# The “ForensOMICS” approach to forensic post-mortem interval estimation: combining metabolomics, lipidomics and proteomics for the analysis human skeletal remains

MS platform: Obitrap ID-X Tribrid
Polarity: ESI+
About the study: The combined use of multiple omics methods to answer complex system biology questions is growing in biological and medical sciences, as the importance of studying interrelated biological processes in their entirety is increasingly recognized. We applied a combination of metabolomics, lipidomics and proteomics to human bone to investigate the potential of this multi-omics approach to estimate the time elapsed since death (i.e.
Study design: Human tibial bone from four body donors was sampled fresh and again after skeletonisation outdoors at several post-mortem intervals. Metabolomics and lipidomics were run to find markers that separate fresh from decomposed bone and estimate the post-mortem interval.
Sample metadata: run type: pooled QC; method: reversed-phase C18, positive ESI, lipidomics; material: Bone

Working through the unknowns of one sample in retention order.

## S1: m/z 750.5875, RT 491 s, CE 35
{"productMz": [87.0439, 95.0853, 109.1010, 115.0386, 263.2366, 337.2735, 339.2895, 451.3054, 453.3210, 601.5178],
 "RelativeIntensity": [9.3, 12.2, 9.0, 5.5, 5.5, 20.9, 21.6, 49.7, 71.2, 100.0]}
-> Ion formula probably C44H80NO8+.
Annotated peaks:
87.0439: C4H7O2+
95.0853: C7H11+
109.1010: C8H13+
115.0386: C5H7O3+
263.2366: C18H31O+
337.2735: C21H37O3+
339.2895: C21H39O3+
451.3054: C26H43O6+
453.3210: C26H45O6+
601.5178: C39H69O4+

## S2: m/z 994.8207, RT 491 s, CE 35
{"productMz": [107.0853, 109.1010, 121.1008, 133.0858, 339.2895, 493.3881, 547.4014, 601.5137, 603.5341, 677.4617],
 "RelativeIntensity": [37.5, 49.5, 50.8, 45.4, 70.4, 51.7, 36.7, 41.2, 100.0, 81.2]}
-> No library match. No confident formula. By mass alone: 121.1008 C9H13+, 109.1010 C8H13+, 107.0853 C8H11+. The spectrum may be mixed.

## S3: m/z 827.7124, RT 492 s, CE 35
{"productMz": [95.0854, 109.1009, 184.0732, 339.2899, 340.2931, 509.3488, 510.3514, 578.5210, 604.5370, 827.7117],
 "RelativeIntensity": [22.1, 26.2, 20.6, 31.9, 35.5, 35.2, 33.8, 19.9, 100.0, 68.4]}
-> Ion formula probably C53H95O6+.

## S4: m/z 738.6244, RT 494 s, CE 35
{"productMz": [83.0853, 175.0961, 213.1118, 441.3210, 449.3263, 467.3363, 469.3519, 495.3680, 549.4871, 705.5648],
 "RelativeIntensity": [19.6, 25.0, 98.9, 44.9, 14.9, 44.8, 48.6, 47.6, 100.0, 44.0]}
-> Ion formula probably C44H84NO7+.
Annotated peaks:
83.0853: C6H11+
175.0961: C8H15O4+
213.1118: C11H17O4+
441.3210: C25H45O6+
467.3363: C27H47O6+
469.3519: C27H49O6+
495.3680: C29H51O6+
549.4871: C35H65O4+

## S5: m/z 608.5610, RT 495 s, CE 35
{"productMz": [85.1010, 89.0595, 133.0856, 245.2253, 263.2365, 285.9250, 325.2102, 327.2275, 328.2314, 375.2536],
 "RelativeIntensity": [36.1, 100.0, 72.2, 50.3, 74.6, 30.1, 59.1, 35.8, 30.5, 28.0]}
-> Ion formula probably C38H74NO4+. A better scan would help confirm this.
Annotated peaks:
85.1010: C6H13+
245.2253: C18H29+
263.2365: C18H31O+

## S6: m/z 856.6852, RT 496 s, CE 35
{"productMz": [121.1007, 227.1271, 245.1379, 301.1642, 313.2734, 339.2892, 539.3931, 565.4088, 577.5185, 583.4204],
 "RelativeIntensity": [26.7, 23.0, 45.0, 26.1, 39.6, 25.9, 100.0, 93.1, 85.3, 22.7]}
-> Ion formula probably C49H94NO10+.
Annotated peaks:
121.1007: C9H13+
227.1271: C12H19O4+
245.1379: C12H21O5+
301.1642: C15H25O6+
313.2734: C19H37O3+
339.2892: C21H39O3+
539.3931: C31H55O7+
577.5185: C37H69O4+
583.4204: C33H59O8+

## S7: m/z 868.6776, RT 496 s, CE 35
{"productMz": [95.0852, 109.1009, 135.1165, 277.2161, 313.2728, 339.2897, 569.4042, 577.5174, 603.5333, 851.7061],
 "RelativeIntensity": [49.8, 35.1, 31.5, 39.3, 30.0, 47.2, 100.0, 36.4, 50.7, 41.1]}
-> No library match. No confident formula. By mass alone: 135.1165 C10H15+, 109.1009 C8H13+, 95.0852 C7H11+. The spectrum may be mixed.

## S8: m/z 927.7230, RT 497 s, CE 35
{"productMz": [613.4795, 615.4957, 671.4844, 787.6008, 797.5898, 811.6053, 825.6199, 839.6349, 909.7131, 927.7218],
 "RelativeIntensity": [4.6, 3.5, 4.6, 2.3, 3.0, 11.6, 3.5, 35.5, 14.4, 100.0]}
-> C55H100NaO9+; most likely C55H100O9 as [M+Na]+. No structure assigned.
Annotated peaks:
671.4844: C39H68NaO7+
787.6008: C46H84NaO8+
797.5898: C47H82NaO8+
811.6053: C48H84NaO8+
825.6199: C49H86NaO8+
839.6349: C50H88NaO8+ loss of C5H12O
909.7131: C55H98NaO8+ loss of H2O
927.7218: C55H100NaO9+ precursor

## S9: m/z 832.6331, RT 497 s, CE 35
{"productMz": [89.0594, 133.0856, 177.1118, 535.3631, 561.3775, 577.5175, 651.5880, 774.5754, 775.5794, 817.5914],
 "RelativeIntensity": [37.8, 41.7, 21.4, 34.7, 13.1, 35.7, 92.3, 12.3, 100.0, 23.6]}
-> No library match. No confident formula. By mass alone: 89.0594 C4H9O2+.

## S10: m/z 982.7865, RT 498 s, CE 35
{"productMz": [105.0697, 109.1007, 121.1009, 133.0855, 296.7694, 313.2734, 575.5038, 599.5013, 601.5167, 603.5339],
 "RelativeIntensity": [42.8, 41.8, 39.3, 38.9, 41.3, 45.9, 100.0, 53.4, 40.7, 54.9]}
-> Ion formula probably C64H104NO6+.
Annotated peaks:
105.0697: C8H9+
109.1007: C8H13+
121.1009: C9H13+
313.2734: C19H37O3+
575.5038: C37H67O4+
599.5013: C39H67O4+
601.5167: C39H69O4+
603.5339: C39H71O4+

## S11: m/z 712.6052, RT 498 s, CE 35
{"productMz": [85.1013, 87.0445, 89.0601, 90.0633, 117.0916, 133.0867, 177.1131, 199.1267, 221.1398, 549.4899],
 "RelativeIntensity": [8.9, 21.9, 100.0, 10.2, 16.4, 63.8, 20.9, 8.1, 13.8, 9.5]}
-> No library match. No confident formula. By mass alone: 89.0601 C4H9O2+, 87.0445 C4H7O2+, 85.1013 C6H13+.

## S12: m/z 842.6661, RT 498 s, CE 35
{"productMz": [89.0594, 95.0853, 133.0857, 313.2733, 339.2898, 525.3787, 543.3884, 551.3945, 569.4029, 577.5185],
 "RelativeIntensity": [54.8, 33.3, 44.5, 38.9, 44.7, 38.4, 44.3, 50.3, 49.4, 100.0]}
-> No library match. No confident formula. By mass alone: 95.0853 C7H11+, 89.0594 C4H9O2+.

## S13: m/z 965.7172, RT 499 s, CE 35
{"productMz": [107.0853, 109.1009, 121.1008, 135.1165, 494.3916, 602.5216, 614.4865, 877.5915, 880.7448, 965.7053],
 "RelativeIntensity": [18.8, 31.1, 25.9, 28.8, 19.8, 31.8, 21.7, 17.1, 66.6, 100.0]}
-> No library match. No confident formula. By mass alone: 135.1165 C10H15+, 121.1008 C9H13+, 109.1009 C8H13+, 107.0853 C8H11+. The spectrum may be mixed.

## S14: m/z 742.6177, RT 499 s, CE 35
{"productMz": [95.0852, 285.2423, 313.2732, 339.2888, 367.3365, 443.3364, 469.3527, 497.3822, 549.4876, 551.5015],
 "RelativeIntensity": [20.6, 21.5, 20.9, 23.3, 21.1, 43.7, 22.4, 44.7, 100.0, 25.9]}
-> C43H84NO8+; most likely C43H80O8 as [M+NH4]+. No structure assigned.
Annotated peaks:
95.0852: C7H11+
285.2423: C17H33O3+
313.2732: C19H37O3+
339.2888: C21H39O3+
367.3365: C27H43+
443.3364: C25H47O6+
469.3527: C27H49O6+
497.3822: C29H53O6+
549.4876: C35H65O4+
551.5015: C35H67O4+

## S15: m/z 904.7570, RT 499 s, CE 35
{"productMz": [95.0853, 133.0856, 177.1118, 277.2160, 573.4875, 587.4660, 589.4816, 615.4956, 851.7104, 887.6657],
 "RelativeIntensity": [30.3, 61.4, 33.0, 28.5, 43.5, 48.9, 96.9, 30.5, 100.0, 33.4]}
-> Ion formula probably C55H102NO8+. The spectrum may be mixed.
Annotated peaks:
95.0853: C7H11+
277.2160: C18H29O2+
573.4875: C37H65O4+
587.4660: C37H63O5+
589.4816: C37H65O5+
615.4956: C39H67O5+
851.7104: C55H95O6+ loss of 2 H2O + NH3

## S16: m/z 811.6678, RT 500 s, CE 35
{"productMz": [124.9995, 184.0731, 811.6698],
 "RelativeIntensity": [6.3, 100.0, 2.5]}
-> C47H92N2O6P+; most likely C47H91N2O6P as [M+H]+. No structure assigned. Likely class: Sphingolipids.
Annotated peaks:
124.9995: C2H6O4P+
184.0731: C5H15NO4P+
811.6698: C47H92N2O6P+ precursor

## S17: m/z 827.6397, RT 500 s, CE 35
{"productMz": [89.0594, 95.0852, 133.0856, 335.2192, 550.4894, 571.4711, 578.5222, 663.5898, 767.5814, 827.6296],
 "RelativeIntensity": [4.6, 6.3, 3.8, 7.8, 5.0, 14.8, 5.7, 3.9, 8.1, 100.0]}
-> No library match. No confident formula. By mass alone: 95.0852 C7H11+, 89.0594 C4H9O2+.

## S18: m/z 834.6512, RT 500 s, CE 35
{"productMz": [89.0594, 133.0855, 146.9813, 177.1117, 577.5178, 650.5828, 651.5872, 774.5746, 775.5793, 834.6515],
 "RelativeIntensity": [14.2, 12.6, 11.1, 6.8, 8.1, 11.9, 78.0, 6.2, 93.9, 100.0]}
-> Composition C47H91N2NaO6P+; not identified further. The selected precursor is its M+1 isotope peak.

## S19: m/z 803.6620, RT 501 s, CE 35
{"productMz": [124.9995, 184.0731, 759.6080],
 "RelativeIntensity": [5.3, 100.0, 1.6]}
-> Ion formula probably C45H92N2O7P+.
Annotated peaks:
124.9995: C2H6O4P+
184.0731: C5H15NO4P+

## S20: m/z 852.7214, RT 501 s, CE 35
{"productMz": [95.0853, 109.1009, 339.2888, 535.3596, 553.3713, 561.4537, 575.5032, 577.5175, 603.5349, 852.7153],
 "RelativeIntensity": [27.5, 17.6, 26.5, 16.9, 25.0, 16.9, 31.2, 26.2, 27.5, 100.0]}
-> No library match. No confident formula. By mass alone: 109.1009 C8H13+, 95.0853 C7H11+.

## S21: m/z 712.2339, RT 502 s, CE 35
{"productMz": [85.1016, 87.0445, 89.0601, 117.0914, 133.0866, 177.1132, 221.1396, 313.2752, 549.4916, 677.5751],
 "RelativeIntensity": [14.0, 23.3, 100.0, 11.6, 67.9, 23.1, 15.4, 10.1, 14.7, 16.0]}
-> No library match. No confident formula. By mass alone: 117.0914 C6H13O2+, 89.0601 C4H9O2+, 87.0445 C4H7O2+, 85.1016 C6H13+. The spectrum may be mixed.

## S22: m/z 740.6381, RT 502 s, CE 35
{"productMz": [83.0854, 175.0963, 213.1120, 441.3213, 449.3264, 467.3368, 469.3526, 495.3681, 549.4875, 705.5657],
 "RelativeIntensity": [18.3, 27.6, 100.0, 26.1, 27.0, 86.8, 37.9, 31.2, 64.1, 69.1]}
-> Composition C44H86NO7+; not identified further. A better scan would help confirm this. The spectrum may be mixed.
Annotated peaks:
83.0854: C6H11+
175.0963: C8H15O4+
213.1120: C11H17O4+
441.3213: C25H45O6+
469.3526: C27H49O6+
549.4875: C35H65O4+

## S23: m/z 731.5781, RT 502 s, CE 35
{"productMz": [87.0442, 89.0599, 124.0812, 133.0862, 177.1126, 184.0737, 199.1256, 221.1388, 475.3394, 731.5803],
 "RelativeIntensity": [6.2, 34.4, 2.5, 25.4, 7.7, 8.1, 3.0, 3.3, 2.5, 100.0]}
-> Ion formula probably C43H80NaO7+. This ion alone may not settle the call. The spectrum may be mixed.
Annotated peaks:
87.0442: C4H7O2+
475.3394: C27H48NaO5+
731.5803: C43H80NaO7+ precursor

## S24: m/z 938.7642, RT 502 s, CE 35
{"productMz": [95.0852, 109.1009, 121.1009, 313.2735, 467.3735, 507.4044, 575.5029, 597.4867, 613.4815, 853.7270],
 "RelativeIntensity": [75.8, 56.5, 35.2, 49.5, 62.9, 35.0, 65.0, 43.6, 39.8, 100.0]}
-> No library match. No confident formula. By mass alone: 121.1009 C9H13+, 109.1009 C8H13+, 95.0852 C7H11+.

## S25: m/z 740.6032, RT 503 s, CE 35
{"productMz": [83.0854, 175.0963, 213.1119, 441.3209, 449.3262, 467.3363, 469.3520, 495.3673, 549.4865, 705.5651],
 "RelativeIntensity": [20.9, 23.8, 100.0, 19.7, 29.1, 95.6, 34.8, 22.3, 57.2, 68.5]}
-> Ion formula probably C43H82NO8+.
Annotated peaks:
83.0854: C6H11+
175.0963: C8H15O4+
213.1119: C11H17O4+
441.3209: C25H45O6+
467.3363: C27H47O6+
469.3520: C27H49O6+
495.3673: C29H51O6+
549.4865: C35H65O4+
705.5651: C43H77O7+ loss of H2O + NH3

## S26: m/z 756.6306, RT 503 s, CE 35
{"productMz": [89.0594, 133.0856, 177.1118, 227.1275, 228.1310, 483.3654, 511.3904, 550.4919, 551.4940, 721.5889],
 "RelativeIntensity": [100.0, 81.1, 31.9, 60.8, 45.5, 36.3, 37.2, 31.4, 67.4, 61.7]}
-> Ion formula probably C44H86NO8+. A better scan would help confirm this. The spectrum may be mixed.

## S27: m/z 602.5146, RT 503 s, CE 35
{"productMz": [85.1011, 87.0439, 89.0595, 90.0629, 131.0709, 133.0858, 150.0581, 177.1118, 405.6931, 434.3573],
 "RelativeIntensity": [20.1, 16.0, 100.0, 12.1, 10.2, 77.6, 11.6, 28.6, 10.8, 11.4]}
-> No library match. No confident formula. By mass alone: 89.0595 C4H9O2+, 87.0439 C4H7O2+, 85.1011 C6H13+. The spectrum may be mixed.

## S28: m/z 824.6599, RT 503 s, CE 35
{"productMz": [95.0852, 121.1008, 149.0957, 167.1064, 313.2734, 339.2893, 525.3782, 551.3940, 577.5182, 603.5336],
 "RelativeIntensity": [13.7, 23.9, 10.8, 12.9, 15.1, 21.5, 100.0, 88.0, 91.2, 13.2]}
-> Ion formula probably C48H90NO9+.
Annotated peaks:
95.0852: C7H11+
121.1008: C9H13+
149.0957: C10H13O+
167.1064: C10H15O2+
313.2734: C19H37O3+
339.2893: C21H39O3+
525.3782: C30H53O7+
551.3940: C32H55O7+
577.5182: C37H69O4+
603.5336: C39H71O4+

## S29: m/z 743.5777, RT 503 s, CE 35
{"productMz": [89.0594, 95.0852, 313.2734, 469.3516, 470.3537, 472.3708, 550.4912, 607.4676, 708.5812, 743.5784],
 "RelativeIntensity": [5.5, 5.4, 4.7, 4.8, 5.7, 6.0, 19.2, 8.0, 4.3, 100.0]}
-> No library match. No confident formula. By mass alone: 95.0852 C7H11+, 89.0594 C4H9O2+.

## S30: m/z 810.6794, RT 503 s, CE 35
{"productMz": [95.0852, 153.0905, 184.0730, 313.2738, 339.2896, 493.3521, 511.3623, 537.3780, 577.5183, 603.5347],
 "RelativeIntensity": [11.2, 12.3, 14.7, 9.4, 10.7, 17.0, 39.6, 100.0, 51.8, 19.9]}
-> Ion formula probably C48H92NO8+.
Annotated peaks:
95.0852: C7H11+
153.0905: C9H13O2+
184.0730: C9H12O4+•
313.2738: C19H37O3+
339.2896: C21H39O3+
511.3623: C29H51O7+
577.5183: C37H69O4+
603.5347: C39H71O4+
